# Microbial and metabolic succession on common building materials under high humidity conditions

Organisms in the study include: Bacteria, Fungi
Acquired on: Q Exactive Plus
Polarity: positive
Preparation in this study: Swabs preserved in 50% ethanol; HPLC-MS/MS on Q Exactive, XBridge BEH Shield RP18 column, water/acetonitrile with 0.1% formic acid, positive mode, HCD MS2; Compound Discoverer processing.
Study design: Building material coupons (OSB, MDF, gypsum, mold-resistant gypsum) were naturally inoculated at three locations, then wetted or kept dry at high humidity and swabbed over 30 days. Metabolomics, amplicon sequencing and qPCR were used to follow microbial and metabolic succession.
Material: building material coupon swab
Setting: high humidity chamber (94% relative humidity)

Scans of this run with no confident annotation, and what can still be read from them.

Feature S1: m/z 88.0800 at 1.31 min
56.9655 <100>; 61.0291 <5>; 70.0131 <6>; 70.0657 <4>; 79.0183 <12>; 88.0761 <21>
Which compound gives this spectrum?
Not annotated.

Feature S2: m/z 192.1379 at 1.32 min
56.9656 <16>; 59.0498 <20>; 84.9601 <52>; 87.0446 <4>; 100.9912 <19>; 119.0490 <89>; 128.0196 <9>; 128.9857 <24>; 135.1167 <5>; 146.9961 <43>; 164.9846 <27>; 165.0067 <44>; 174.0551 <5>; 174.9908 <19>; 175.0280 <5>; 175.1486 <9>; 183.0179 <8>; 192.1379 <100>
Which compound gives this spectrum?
Ion formula probably C12H18NO+. Some main peaks are unassigned, so the spectrum may be mixed.

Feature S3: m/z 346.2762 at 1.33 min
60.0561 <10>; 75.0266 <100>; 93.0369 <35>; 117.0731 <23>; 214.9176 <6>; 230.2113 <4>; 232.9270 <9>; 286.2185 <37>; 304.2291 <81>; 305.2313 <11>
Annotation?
Losses from the precursor: C3H6 to 304.2291. Tentative formulas, best first: C19H40NO2S+ 0.22.

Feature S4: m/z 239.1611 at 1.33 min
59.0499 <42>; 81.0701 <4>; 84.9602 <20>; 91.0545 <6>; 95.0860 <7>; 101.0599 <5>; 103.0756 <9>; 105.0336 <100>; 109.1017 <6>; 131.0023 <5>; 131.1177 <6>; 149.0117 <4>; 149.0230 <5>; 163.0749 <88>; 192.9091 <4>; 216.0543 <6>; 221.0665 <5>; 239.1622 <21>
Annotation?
Ion formula probably C12H24NaO3+. The call may need more than this one scan.

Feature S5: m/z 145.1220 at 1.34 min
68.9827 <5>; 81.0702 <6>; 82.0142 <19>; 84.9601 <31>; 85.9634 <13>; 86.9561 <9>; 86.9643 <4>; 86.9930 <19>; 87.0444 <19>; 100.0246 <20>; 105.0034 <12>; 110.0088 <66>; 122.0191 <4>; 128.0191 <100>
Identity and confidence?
Ion C8H17O2+, likely [M+H]+ of C8H16O2; structure open. Some main peaks are unassigned, so the spectrum may be mixed.

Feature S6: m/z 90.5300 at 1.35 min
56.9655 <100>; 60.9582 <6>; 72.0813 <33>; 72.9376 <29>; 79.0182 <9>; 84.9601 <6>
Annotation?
No annotation.

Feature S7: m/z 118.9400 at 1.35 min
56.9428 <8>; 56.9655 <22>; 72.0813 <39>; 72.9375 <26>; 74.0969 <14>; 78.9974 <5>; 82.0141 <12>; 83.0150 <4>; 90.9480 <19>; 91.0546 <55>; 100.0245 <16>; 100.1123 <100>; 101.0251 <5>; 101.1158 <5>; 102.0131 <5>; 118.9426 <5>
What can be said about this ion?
Not annotated.

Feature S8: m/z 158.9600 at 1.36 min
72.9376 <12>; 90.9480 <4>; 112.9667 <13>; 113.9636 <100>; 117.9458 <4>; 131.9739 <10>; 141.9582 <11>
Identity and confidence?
Reads as inorganic or metal-containing ion. Confidence 0.80.

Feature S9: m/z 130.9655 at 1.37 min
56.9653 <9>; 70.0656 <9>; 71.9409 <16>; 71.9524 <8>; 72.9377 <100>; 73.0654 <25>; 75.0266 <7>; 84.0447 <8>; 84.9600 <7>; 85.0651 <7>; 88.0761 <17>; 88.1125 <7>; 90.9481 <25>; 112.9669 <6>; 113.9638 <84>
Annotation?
Probably not a sample metabolite as such: iron adduct ion, FeC2H5NO2+. A better scan would help confirm this. Confidence 0.94.

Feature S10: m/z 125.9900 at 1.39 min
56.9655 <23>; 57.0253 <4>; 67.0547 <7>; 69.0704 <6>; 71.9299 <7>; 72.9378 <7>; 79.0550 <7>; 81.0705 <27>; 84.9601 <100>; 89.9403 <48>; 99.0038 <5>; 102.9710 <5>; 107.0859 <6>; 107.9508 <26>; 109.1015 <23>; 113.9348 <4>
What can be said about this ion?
Reads as inorganic or metal-containing ion. Confidence 0.80.

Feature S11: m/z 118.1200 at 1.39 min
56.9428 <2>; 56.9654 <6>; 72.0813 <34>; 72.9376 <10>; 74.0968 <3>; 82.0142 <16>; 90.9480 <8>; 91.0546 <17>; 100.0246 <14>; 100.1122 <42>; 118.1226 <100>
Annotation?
Ion C6H16NO+, likely [M+H]+ of C6H15NO; structure open. Confidence 0.88.
Assigned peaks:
- 72.0813 C4H10N+
- 74.0968 C4H12N+
- 100.1122 C6H14N+
- 118.1226 C6H16NO+ (precursor)
Ranked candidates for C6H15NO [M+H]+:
- N,N-Diethylethanolamine, CCN(CC)CCO (22%)
- 3-(propylamino)propan-1-ol, CCCNCCCO (3%)
- 1-[methyl(propyl)amino]ethanol, CCCN(C)C(C)O (3%)
- other (72%)

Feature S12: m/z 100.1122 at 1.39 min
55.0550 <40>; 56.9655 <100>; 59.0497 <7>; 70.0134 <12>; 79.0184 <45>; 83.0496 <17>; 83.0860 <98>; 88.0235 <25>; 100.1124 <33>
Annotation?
Ion formula C6H14N+; adduct and structure open.

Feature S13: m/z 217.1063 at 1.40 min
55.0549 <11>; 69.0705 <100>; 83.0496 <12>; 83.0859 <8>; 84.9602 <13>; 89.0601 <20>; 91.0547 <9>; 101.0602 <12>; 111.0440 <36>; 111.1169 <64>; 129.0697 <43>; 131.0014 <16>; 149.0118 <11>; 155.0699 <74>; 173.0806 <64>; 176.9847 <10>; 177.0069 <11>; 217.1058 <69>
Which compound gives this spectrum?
Ion C10H17O5+, likely [M+H]+ of C10H16O5; structure open. Confidence 0.86.
Assigned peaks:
- 55.0549 C4H7+
- 69.0705 C5H9+
- 83.0496 C5H7O+
- 83.0859 C6H11+
- 89.0601 C4H9O2+
- 91.0547 C7H7+
- 101.0602 C5H9O2+
- 111.0440 C6H7O2+
- 111.1169 C8H15+
- 155.0699 C8H11O3+
- 173.0806 C8H13O4+
- 217.1058 C10H17O5+ (precursor)
Ranked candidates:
- Lactone G (AA-DEG), O=C1CCCCC(=O)OCCOCCO1 as [M+H]+ (30%)
- bis(2-hydroxyethyl) hexanedioate, O=C(CCCCC(=O)OCCO)OCCO as [M+H-H2O]+ (10%)
- 6-[2-(2-hydroxyethoxy)ethoxy]-6-oxohexanoic acid, O=C(O)CCCCC(=O)OCCOCCO as [M+H-H2O]+ (3%)
- other (57%)

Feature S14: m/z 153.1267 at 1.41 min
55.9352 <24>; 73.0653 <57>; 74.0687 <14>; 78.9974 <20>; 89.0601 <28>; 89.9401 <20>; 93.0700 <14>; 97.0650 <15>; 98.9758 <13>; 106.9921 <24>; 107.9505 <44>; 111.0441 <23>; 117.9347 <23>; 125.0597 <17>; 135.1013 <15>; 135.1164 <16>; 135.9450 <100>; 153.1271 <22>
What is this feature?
Ion C10H17O+, likely [M+H]+ of C10H16O; structure open. Some main peaks are unassigned, so the spectrum may be mixed.

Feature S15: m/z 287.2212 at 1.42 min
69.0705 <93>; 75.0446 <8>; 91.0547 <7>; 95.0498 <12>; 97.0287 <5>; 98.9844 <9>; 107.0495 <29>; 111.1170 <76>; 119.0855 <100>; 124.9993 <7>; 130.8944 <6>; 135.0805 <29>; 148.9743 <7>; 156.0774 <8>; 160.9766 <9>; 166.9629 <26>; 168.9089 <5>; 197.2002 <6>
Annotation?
[M+H]+ of C16H30O4, probably 2,2,4-Trimethyl-1,3-pentadienol diisobutyrate, CC(C)C(=O)OCC(C)(C)C(OC(=O)C(C)C)C(C)C. Confidence 0.79.
Assigned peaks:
- 69.0705 C5H9+
- 75.0446 C3H7O2+
- 91.0547 C7H7+
- 95.0498 C6H7O+
- 97.0287 C5H5O2+
- 107.0495 C7H7O+
- 111.1170 C8H15+
- 119.0855 C9H11+
- 135.0805 C9H11O+
Ranked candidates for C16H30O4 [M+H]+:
- 2,2,4-Trimethyl-1,3-pentadienol diisobutyrate, CC(C)C(=O)OCC(C)(C)C(OC(=O)C(C)C)C(C)C (79%)
- other (21%)
